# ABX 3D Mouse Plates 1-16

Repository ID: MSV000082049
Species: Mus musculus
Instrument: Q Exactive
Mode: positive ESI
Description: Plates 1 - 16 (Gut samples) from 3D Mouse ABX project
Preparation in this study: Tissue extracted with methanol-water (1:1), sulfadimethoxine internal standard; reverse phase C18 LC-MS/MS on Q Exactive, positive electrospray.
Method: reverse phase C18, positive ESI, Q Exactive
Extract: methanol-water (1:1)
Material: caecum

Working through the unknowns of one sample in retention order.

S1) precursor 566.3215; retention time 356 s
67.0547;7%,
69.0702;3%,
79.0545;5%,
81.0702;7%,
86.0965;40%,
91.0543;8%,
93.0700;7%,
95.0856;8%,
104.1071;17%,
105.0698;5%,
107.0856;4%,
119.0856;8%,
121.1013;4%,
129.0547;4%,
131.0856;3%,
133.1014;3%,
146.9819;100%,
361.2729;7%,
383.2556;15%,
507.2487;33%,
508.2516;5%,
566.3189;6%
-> Ion C28H50NNaO7P+, likely [M+Na]+ of C28H50NO7P; structure open. Estimated probability 0.98.
Assigned peaks: 566.3189 = precursor; 507.2487 = C25H41NaO7P+ (loss of C3H9N); 146.9819 = C2H5NaO4P+; 119.0856 = C9H11+; 105.0698 = C8H9+; 104.1071 = C5H14NO+; 95.0856 = C7H11+; 93.0700 = C7H9+; 91.0543 = C7H7+; 86.0965 = C5H12N+; 81.0702 = C6H9+; 79.0545 = C6H7+; 67.0547 = C5H7+

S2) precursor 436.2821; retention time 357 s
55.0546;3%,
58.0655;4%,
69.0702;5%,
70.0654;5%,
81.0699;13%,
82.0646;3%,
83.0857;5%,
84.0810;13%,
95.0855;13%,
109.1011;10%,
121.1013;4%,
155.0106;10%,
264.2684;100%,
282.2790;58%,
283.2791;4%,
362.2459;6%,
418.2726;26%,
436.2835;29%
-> Likely the lipid LPE O-16:2 (C21H42NO6P, [M+H]+). Estimated probability 0.74.
Assigned peaks: 436.2835 = precursor; 418.2726 = C21H41NO5P+ (loss of H2O); 362.2459 = C18H37NO4P+ (loss of C3H6O2); 282.2790 = C18H36NO+; 264.2684 = C18H34N+; 155.0106 = C3H8O5P+; 109.1011 = C8H13+; 95.0855 = C7H11+; 84.0810 = C5H10N+; 83.0857 = C6H11+; 81.0699 = C6H9+; 70.0654 = C4H8N+; 69.0702 = C5H9+

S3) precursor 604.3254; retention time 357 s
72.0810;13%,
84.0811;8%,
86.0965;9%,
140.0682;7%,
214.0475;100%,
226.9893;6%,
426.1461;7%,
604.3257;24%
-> Ion C34H47NNaO7+, likely [M+Na]+ of C34H47NO7; structure open. Estimated probability 0.79.
Assigned peaks: 604.3257 = precursor; 214.0475 = C10H9NNaO3+; 140.0682 = C5H11NNaO2+; 86.0965 = C5H12N+; 84.0811 = C5H10N+; 72.0810 = C4H10N+
Possible structures for C34H47NO7 [M+Na]+ (probability): CC(CCC(=O)O)C1CCC2C3C(O)CC4CC(OC(=O)CC5C(=O)Nc6ccccc65)CCC4(C)C3CC(O)C12C (in silico), p=17%; something else, p=83%

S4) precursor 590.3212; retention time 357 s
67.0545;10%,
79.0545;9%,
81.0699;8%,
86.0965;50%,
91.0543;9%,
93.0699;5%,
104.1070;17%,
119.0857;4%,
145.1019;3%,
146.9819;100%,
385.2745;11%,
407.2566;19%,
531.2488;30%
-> A weak lead: LPC 22:6, C30H50NO7P, [M+Na]+. Estimated probability 0.60.
Assigned peaks: 531.2488 = C27H41NaO7P+ (loss of C3H9N); 385.2745 = C25H37O3+; 146.9819 = C2H5NaO4P+; 119.0857 = C9H11+; 104.1070 = C5H14NO+; 93.0699 = C7H9+; 91.0543 = C7H7+; 86.0965 = C5H12N+; 81.0699 = C6H9+; 79.0545 = C6H7+; 67.0545 = C5H7+

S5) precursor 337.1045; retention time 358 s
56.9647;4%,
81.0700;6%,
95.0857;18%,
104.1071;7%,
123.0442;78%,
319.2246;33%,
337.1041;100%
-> Tentative composition C18H18NaO5+. A better scan would help confirm this. Estimated probability 0.76.
Assigned peaks: 337.1041 = precursor; 123.0442 = C7H7O2+; 95.0857 = C7H11+; 81.0700 = C6H9+

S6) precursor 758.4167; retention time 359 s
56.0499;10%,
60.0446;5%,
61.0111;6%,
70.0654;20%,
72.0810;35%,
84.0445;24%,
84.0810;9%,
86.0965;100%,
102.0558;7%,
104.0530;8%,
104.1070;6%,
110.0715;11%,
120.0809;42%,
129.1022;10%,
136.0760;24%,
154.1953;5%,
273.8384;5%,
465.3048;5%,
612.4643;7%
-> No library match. No confident formula. By mass alone: 136.0760 C8H10NO+, 129.1022 C6H13N2O+, 120.0809 C8H10N+, 110.0715 C5H8N3+, 104.1070 C5H14NO+, 86.0965 C5H12N+, 84.0810 C5H10N+, 84.0445 C4H6NO+, 72.0810 C4H10N+, 70.0654 C4H8N+, 56.0499 C3H6N+. Commonly read as 136.0760 (tyrosine immonium), 120.0809 (phenylalanine immonium), 86.0965 (leucine or isoleucine immonium), though other structures fit.

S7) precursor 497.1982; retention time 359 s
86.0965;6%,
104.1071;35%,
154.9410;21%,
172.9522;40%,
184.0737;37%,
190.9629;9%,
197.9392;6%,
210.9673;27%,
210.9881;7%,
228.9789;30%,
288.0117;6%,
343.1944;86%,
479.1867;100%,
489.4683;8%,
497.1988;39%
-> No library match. No confident formula. By mass alone: 104.1071 C5H14NO+, 86.0965 C5H12N+. Commonly read as 104.1071 (choline), though other structures fit.

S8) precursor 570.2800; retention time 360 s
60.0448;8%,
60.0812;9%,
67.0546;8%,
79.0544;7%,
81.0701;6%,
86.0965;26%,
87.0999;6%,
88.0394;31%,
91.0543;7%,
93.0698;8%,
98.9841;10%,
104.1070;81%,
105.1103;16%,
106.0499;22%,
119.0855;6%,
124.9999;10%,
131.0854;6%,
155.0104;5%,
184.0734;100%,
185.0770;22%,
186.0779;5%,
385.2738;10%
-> A weak lead: LPS 22:6, C28H44NO9P, [M+H]+. A better scan would help confirm this. Estimated probability 0.62.
Assigned peaks: 385.2738 = C25H37O3+; 184.0734 = C5H15NO4P+; 155.0104 = C3H8O5P+; 131.0854 = C10H11+; 124.9999 = C2H6O4P+; 119.0855 = C9H11+; 106.0499 = C3H8NO3+; 104.1070 = C5H14NO+; 98.9841 = H4O4P+; 93.0698 = C7H9+; 91.0543 = C7H7+; 88.0394 = C3H6NO2+; 86.0965 = C5H12N+; 81.0701 = C6H9+; 79.0544 = C6H7+; 67.0546 = C5H7+; 60.0812 = C3H10N+; 60.0448 = C2H6NO+
